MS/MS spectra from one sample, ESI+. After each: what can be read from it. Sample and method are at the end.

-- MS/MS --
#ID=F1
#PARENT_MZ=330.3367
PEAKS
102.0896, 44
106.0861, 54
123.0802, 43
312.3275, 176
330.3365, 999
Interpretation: C20H44NO2+; most likely C20H43NO2 as [M+H]+. No structure assigned. (p = 0.72). tR 7.1 min.
Ranked candidates: eicosanoate, CCCCCCCCCCCCCCCCCCCC(=O)O as [M+NH4]+: 0.10 | 2-(dimethylamino)octadecane-3,5-diol, CCCCCCCCCCCCCC(O)CC(O)C(C)N(C)C as [M+H]+: 0.08 | something else: 0.82
Peak formulas, by exact mass: 106.0861 C4H12NO2+ | 312.3275 C20H42NO+ | 330.3365 C20H44NO2+ precursor

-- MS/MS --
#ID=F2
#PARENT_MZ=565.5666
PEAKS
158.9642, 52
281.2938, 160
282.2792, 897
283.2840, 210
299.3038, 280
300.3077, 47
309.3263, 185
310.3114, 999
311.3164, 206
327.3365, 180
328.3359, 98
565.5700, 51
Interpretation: Likely N-[2-(hexadecanoylamino)ethyl]octadecanamide, CCCCCCCCCCCCCCCCCC(=O)NCCNC(=O)CCCCCCCCCCCCCCC or a close isomer (C36H72N2O2, [M+H]+). Class: Fatty Acyls. (p = 0.73). tR 9.3 min.
Ranked candidates for C36H72N2O2 [M+H]+: N-[2-(hexadecanoylamino)ethyl]octadecanamide, CCCCCCCCCCCCCCCCCC(=O)NCCNC(=O)CCCCCCCCCCCCCCC: 0.73 | something else: 0.27
Peak formulas, by exact mass: 281.2938 C18H37N2+ | 282.2792 C18H36NO+ | 299.3038 C18H39N2O+ | 309.3263 C20H41N2+ | 310.3114 C20H40NO+ | 327.3365 C20H43N2O+ | 565.5700 C36H73N2O2+ precursor

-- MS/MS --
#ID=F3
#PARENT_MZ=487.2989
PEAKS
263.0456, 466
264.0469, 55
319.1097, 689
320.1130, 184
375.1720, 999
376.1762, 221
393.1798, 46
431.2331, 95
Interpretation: [M+H]+ of C29H43O4P; best candidate, uncertain: CC(C)(C)c1cc2c(c(C(C)(C)C)c1)OP(=O)(O)Oc1c(cc(C(C)(C)C)cc1C(C)(C)C)C2. Class: Organic phosphoric acids and derivatives. (p = 0.58). tR 8.2 min.
Ranked candidates for C29H43O4P [M+H]+: CC(C)(C)c1cc2c(c(C(C)(C)C)c1)OP(=O)(O)Oc1c(cc(C(C)(C)C)cc1C(C)(C)C)C2: 0.58 | something else: 0.42
Peak formulas, by exact mass: 263.0456 C13H12O4P+ | 319.1097 C17H20O4P+ | 375.1720 C21H28O4P+ | 431.2331 C25H36O4P+

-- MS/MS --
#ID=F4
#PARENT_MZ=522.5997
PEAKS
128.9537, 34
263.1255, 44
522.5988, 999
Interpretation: Ion formula probably C36H76N+. This scan alone may not settle the call. tR 9.1 min.

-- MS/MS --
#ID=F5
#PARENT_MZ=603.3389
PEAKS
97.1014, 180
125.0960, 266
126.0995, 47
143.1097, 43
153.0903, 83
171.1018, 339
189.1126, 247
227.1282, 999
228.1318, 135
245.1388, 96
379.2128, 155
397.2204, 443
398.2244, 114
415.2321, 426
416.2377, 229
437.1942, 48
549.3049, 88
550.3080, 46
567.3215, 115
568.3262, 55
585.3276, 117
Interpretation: Ion formula probably C30H51O12+. tR 6.4 min.
Peak formulas, by exact mass: 97.1014 C7H13+ | 125.0960 C8H13O+ | 153.0903 C9H13O2+ | 171.1018 C9H15O3+ | 189.1126 C9H17O4+ | 227.1282 C12H19O4+ | 245.1388 C12H21O5+ | 379.2128 C21H31O6+ | 397.2204 C21H33O7+ | 415.2321 C21H35O8+ | 416.2377 C21H36O8+• | 549.3049 C30H45O9+ | 585.3276 C30H49O11+

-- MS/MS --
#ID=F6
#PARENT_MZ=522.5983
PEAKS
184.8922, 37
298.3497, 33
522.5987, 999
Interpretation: Ion formula probably C36H76N+. This scan alone may not settle the call. tR 9.6 min.

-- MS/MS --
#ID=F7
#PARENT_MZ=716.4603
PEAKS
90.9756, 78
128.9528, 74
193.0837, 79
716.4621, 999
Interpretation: Ion formula probably C34H70NO12S+. This scan alone may not settle the call. tR 8.8 min.

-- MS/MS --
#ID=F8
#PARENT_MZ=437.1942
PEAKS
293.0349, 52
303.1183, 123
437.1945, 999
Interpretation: Ion formula probably C24H30NaO6+. This scan alone may not settle the call. (p = 0.75). tR 6.3 min.
Ranked candidates for C24H30O6 [M+Na]+: Dimethyldibenzylidene sorbitol, Cc1ccc(C2OC3COC(c4ccc(C)c(C)c4)OC3C(C(O)CO)O2)cc1C: 0.18 | CCc1ccc(C2OC3COC(c4ccc(CC)cc4)OC3C(C(O)CO)O2)cc1: 0.05 | something else: 0.77
Peak formulas, by exact mass: 303.1183 C15H20NaO5+ | 437.1945 C24H30NaO6+ precursor

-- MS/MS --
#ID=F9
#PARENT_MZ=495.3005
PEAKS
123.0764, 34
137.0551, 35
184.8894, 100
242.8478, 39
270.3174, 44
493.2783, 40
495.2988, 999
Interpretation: Ion formula C29H45NaO3P+; adduct and structure open. Another ion of the same compound would help confirm this. tR 9.8 min.

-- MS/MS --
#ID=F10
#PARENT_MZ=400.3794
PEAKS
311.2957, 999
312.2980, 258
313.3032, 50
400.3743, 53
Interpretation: Ion formula probably C24H50NO3+. (p = 0.90). tR 8.3 min.
Ranked candidates for C24H50NO3 [M]+: 2-hydroxyethyl-dimethyl-(2-octadecanoyloxyethyl)azanium, CCCCCCCCCCCCCCCCCC(=O)OCC[N+](C)(C)CCO: 0.42 | something else: 0.58
Peak formulas, by exact mass: 311.2957 C20H39O2+ | 400.3743 C24H50NO3+ precursor

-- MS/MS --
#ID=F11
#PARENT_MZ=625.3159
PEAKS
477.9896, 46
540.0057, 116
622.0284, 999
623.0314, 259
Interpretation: Ion formula probably C30H50NaO12+. This scan alone may not settle the call. Some main peaks are unassigned, so the spectrum may be mixed. tR 6.4 min.

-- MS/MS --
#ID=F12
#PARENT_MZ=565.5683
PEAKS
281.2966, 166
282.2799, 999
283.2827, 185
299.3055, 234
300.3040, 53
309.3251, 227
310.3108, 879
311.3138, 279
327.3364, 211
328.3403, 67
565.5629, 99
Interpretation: Likely N-[2-(hexadecanoylamino)ethyl]octadecanamide, CCCCCCCCCCCCCCCCCC(=O)NCCNC(=O)CCCCCCCCCCCCCCC or a close isomer (C36H72N2O2, [M+H]+). (p = 0.73). tR 9.8 min.
Ranked candidates for C36H72N2O2 [M+H]+: N-[2-(hexadecanoylamino)ethyl]octadecanamide, CCCCCCCCCCCCCCCCCC(=O)NCCNC(=O)CCCCCCCCCCCCCCC: 0.73 | something else: 0.27
Peak formulas, by exact mass: 281.2966 C18H37N2+ | 282.2799 C18H36NO+ | 299.3055 C18H39N2O+ | 309.3251 C20H41N2+ | 310.3108 C20H40NO+ | 327.3364 C20H43N2O+ | 565.5629 C36H73N2O2+ precursor

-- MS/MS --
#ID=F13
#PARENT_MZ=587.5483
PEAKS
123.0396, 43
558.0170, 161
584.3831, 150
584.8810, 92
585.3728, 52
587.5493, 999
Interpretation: Ion formula C36H72N2NaO2+; adduct and structure open. Another ion of the same compound would help confirm this. tR 9.0 min.

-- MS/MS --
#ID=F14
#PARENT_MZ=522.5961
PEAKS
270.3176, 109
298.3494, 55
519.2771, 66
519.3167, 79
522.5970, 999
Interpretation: Ion formula C36H76N+; adduct and structure open. tR 9.0 min.

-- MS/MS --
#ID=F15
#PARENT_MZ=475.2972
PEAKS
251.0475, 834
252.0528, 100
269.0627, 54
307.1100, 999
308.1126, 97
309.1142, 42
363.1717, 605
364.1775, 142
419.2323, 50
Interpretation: C28H44O4P+; most likely C28H43O4P as [M+H]+. No structure assigned. Class: Organic phosphoric acids and derivatives. (p = 0.90). tR 8.4 min.
Ranked candidates for C28H43O4P [M+H]+: bis(2,4-ditert-butylphenyl) hydrogen phosphate, CC(C)(C)c1ccc(OP(=O)(O)Oc2ccc(C(C)(C)C)cc2C(C)(C)C)c(C(C)(C)C)c1: 0.30 | bis(2,6-ditert-butylphenyl) hydrogen phosphate, CC(C)(C)c1cccc(C(C)(C)C)c1OP(=O)(O)Oc1c(C(C)(C)C)cccc1C(C)(C)C: 0.07 | CC(C)(C)CC(C)(C)c1ccc(OP(=O)(O)Oc2ccc(C(C)(C)CC(C)(C)C)cc2)cc1: 0.04 | bis(3,5-ditert-butylphenyl) hydrogen phosphate, CC(C)(C)c1cc(OP(=O)(O)Oc2cc(C(C)(C)C)cc(C(C)(C)C)c2)cc(C(C)(C)C)c1: 0.03 | something else: 0.56
Peak formulas, by exact mass: 307.1100 C16H20O4P+ | 363.1717 C20H28O4P+ | 419.2323 C24H36O4P+

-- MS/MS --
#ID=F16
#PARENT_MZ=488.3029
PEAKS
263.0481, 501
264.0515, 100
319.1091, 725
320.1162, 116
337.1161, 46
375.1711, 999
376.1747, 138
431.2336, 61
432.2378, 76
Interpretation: Ion formula probably C29H44O4P+. The selected precursor is its M+1 isotope peak. (p = 0.73). tR 8.2 min.

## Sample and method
Sample origin: Homo sapiens
Instrument: maXis
Preparation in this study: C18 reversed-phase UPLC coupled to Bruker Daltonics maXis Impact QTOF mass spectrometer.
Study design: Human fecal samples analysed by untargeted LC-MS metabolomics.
Material: feces
Method: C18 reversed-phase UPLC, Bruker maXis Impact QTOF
Title: ONR - Human- QTOF
